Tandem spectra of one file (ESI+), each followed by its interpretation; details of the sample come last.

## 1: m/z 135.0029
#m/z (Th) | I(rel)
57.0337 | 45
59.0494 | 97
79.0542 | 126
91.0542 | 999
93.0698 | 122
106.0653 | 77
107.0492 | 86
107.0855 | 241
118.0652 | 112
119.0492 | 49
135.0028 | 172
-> Not annotated. RT 56 s.

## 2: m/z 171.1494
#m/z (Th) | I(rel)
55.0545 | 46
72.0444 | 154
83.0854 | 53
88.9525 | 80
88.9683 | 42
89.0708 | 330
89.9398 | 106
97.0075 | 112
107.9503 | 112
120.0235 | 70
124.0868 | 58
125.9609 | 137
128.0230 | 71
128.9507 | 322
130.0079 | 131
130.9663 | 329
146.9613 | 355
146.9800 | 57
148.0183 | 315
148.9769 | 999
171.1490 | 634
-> Ion formula probably C9H19N2O+. Much of the strong signal is not assigned to this ion. RT 57 s.

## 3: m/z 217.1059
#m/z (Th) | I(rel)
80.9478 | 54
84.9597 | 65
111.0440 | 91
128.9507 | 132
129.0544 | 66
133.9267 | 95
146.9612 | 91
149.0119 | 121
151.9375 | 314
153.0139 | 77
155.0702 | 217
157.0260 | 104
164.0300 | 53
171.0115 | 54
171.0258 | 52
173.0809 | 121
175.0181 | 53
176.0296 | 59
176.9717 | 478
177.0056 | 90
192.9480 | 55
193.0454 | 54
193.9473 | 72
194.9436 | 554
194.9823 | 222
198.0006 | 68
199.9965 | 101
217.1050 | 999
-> By mass alone: 173.0809 C8H13O4+, 155.0702 C8H11O3+, 129.0544 C6H9O3+, 111.0440 C6H7O2+. RT 66 s.

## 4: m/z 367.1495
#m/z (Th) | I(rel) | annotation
85.0284 | 82 | C4H5O2+
130.0652 | 346 | C9H8N+
132.0808 | 171 | C9H10N+
140.0683 | 502 | 
144.0808 | 189 | C10H10N+
146.0601 | 234 | C9H8NO+
156.0811 | 149 | C11H10N+
188.0706 | 999 | C11H10NO2+
189.0739 | 60 | 
202.0871 | 112 | C12H12NO2+
205.0974 | 207 | C11H13N2O2+
218.0664 | 86 | C8H12NO6+
229.0973 | 636 | C13H13N2O2+
230.0807 | 143 | C13H12NO3+
230.1011 | 69 | 
247.1076 | 146 | C13H15N2O3+
258.1127 | 171 | C15H16NO3+
271.1086 | 67 | C15H15N2O3+
276.1221 | 153 | C15H18NO4+
283.0136 | 80 | 
295.9998 | 65 | 
299.0085 | 141 | 
314.1020 | 77 | C17H16NO5+
327.0037 | 307 | 
331.1299 | 117 | C17H19N2O5+
332.1111 | 262 | 
349.1395 | 380 | C17H21N2O6+
367.1499 | 106 | C17H23N2O7+ (precursor)
-> Likely 1-beta-D-Glucopyranosyl-L-tryptophan, NC(Cc1cn(C2OC(CO)C(O)C(O)C2O)c2ccccc12)C(=O)O or a close isomer (C17H22N2O7, [M+H]+). RT 77 s.
Ranked candidates for C17H22N2O7 [M+H]+: Tryptophan 2-C-mannoside, NC(Cc1c(C2OC(CO)C(O)C(O)C2O)[nH]c2ccccc12)C(=O)O: 0.30; 1-beta-D-Glucopyranosyl-L-tryptophan, NC(Cc1cn(C2OC(CO)C(O)C(O)C2O)c2ccccc12)C(=O)O: 0.22; O=C(O)C1Cc2c([nH]c3ccccc23)C(C(O)C(O)C(O)C(O)CO)N1: 0.03; not listed: 0.45

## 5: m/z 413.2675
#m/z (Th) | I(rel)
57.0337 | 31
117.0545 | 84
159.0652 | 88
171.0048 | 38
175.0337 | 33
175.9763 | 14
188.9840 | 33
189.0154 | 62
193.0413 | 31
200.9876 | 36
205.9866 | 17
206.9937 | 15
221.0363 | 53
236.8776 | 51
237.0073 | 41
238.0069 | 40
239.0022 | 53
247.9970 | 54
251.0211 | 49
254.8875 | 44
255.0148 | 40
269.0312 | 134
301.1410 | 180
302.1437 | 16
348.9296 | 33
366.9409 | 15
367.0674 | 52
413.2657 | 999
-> Ion formula probably C24H38NaO4+. A better scan would help confirm this. RT 86 s.

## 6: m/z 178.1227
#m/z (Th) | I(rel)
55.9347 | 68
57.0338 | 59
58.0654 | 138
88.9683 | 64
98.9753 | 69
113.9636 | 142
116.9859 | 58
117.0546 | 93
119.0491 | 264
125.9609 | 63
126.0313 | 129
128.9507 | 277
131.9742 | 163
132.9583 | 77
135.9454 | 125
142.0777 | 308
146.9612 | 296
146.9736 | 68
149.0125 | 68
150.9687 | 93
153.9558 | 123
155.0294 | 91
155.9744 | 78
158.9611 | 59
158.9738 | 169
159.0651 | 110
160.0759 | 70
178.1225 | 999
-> C11H16NO+; most likely C11H15NO as [M+H]+. No structure assigned. RT 87 s.

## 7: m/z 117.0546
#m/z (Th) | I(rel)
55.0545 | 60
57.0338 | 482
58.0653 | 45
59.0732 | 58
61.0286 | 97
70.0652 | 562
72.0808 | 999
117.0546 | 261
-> Losses from the precursor: C2H4O2 to 57.0338. By mass alone: 61.0286 C2H5O2+, 57.0338 C3H5O+, 55.0545 C4H7+. RT 89 s.

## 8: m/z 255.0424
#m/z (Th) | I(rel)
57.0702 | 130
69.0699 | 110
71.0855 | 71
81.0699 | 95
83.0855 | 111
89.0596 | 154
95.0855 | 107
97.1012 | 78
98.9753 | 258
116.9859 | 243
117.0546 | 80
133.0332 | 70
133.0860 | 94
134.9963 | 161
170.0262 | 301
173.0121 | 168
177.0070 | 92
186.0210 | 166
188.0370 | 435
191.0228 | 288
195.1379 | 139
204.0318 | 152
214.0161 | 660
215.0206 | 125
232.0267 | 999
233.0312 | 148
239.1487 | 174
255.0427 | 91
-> By mass alone: 117.0546 C5H9O3+, 95.0855 C7H11+, 89.0596 C4H9O2+, 81.0699 C6H9+, 69.0699 C5H9+, 57.0702 C4H9+. Possible markers: 89.0596 (polyethylene glycol unit). RT 92 s.

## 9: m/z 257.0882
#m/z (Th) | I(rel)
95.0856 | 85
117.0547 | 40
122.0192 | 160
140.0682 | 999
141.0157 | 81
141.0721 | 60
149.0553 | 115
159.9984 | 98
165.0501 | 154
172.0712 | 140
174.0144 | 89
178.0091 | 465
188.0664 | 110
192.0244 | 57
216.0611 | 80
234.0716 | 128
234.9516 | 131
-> By mass alone: 172.0712 C6H10N3O3+, 95.0856 C7H11+. RT 101 s.

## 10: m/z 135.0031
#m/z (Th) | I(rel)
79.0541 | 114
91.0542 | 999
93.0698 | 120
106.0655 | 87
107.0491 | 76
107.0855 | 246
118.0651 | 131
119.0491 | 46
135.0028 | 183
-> No annotation. RT 108 s.

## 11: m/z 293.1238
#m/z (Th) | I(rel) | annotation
57.0338 | 368 | C3H5O+
58.0654 | 69 | 
83.0490 | 60 | C5H7O+
84.9596 | 68 | 
101.0597 | 53 | C5H9O2+
113.0595 | 67 | C6H9O2+
117.0546 | 999 | C5H9O3+
159.0232 | 155 | 
159.0652 | 690 | C7H11O4+
163.0179 | 82 | 
177.0339 | 430 | 
181.0289 | 133 | 
185.0390 | 124 | 
189.0341 | 83 | 
200.9185 | 53 | 
201.0340 | 90 | 
203.0497 | 72 | 
219.0444 | 429 | 
223.0487 | 55 | 
228.9133 | 221 | 
233.1025 | 109 | C10H17O6+
242.8904 | 63 | 
246.9239 | 98 | 
247.0479 | 56 | 
252.9769 | 81 | 
257.0802 | 76 | 
270.8851 | 59 | 
275.0695 | 86 | 
-> C12H21O8+; most likely C12H20O8 as [M+H]+. No structure assigned. Another ion of the same compound would help confirm this. RT 114 s.

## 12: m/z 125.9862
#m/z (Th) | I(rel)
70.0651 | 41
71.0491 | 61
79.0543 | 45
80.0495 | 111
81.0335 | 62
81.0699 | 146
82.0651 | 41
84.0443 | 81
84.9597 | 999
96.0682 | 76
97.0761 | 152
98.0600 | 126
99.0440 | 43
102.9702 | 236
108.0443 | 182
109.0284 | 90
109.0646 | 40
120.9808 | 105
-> Probably not a sample metabolite as such: calcium adduct ion, CaC3H4NO2+. RT 118 s.

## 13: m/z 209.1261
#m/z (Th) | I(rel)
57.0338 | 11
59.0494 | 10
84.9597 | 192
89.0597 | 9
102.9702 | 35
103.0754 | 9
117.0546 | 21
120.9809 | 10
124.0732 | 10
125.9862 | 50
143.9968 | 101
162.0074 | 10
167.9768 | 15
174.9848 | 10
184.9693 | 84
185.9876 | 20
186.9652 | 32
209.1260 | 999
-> Ion formula probably C9H18N2NaO2+. Another ion of the same compound would help confirm this. RT 128 s.

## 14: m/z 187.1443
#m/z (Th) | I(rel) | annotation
57.0702 | 131 | C4H9+
83.0855 | 49 | C6H11+
84.9597 | 110 | 
85.0284 | 84 | C4H5O2+
88.0216 | 41 | 
97.1012 | 71 | C7H13+
102.0550 | 118 | C4H8NO2+
102.0914 | 115 | C5H12NO+
107.0855 | 137 | C8H11+
123.0805 | 45 | C8H11O+
125.0961 | 174 | C8H13O+
133.0334 | 146 | 
135.0804 | 120 | 
142.1227 | 117 | C8H16NO+
146.0601 | 103 | 
152.1069 | 50 | C9H14NO+
153.0910 | 127 | 
154.0386 | 103 | 
163.0024 | 60 | 
163.9403 | 56 | 
170.1175 | 999 | C9H16NO2+
171.1208 | 92 | 
181.9509 | 56 | 
187.1444 | 61 | C9H19N2O2+ (precursor)
-> Ion formula probably C9H19N2O2+. RT 128 s.

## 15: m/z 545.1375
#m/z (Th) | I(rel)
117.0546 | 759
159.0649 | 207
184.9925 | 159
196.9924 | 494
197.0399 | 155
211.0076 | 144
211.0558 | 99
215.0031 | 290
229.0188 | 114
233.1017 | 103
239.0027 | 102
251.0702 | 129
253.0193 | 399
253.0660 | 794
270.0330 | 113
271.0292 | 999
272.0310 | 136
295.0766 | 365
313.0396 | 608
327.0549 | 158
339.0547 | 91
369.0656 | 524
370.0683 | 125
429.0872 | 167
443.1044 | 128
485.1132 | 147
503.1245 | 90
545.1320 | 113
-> By mass alone: 117.0546 C5H9O3+. Candidate ion formulas, none certain: C18H30N2O15P+, score 0.27; C23H26N2NaO12+, score 0.08. RT 136 s.

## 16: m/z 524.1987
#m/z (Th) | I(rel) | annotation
102.0549 | 150 | C4H8NO2+
120.0807 | 509 | C8H10N+
127.0501 | 128 | C5H7N2O2+
141.0657 | 387 | C6H9N2O2+
159.0231 | 289 | 
159.0763 | 619 | C6H11N2O3+
163.0180 | 151 | 
166.0861 | 999 | C9H12NO2+
173.0555 | 170 | C6H9N2O4+
177.0337 | 806 | 
181.0286 | 142 | 
185.0388 | 384 | 
187.0712 | 864 | C7H11N2O4+
189.0337 | 147 | 
201.0337 | 173 | 
203.0493 | 135 | 
219.0442 | 782 | 
244.0926 | 181 | C9H14N3O5+
245.0600 | 112 | C17H9O2+
251.0703 | 99 | C16H11O3+
273.0946 | 386 | C10H15N3O6+•
275.0704 | 757 | C18H11O3+
281.1129 | 198 | C13H17N2O5+
338.1342 | 187 | C15H20N3O6+
341.1085 | 105 | C13H17N4O7+
359.1192 | 423 | C13H19N4O8+
506.1876 | 165 | C22H28N5O9+
524.1980 | 105 | C22H30N5O10+ (precursor)
-> Ion formula probably C22H30N5O10+. RT 140 s.
Ranked candidates for C22H29N5O10 [M+H]+: CC(N)C(=O)NC(CC(=O)O)C(=O)NC(CC(=O)O)C(=O)NCC(=O)NC(Cc1ccccc1)C(=O)O (in silico): 0.11; NCC(=O)NCC(=O)NC(CC(=O)O)C(=O)NC(CCC(=O)O)C(=O)NC(Cc1ccccc1)C(=O)O: 0.06; not listed: 0.83

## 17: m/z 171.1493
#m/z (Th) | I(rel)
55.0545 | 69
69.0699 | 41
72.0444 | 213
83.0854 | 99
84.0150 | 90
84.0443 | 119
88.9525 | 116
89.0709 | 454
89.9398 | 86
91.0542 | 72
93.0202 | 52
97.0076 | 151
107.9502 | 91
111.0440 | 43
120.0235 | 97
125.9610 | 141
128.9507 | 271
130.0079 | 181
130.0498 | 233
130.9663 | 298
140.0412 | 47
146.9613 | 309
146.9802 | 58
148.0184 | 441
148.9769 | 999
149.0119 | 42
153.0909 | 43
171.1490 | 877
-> Ion formula probably C9H19N2O+. Much of the strong signal is not assigned to this ion. RT 149 s.

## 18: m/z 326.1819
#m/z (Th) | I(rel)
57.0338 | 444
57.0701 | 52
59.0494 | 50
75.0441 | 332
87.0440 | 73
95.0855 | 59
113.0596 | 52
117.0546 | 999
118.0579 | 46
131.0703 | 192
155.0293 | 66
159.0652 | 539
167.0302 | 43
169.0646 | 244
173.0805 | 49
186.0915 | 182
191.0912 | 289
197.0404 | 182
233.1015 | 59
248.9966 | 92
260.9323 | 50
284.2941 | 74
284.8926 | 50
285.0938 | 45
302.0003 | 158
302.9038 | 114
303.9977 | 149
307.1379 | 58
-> By mass alone: 131.0703 C6H11O3+, 117.0546 C5H9O3+, 113.0596 C6H9O2+, 95.0855 C7H11+, 87.0440 C4H7O2+, 75.0441 C3H7O2+, 57.0701 C4H9+, 57.0338 C3H5O+. Candidate ion formulas, none certain: C13H28NO8+, score 0.13. RT 155 s.

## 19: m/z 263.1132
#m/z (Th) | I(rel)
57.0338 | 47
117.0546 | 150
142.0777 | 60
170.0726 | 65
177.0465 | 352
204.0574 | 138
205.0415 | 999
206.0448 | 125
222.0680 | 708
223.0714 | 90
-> Losses from the precursor: C6H10O4 to 117.0546. By mass alone: 117.0546 C5H9O3+. RT 156 s.

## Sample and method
Source: Baboon
Mass spectrometer: Q Exactive
Study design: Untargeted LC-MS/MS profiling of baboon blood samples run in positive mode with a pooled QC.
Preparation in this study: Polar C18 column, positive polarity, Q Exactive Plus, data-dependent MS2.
Sample: method: Polar C18, positive polarity, Q Exactive Plus, ddMS2; material: blood
Study: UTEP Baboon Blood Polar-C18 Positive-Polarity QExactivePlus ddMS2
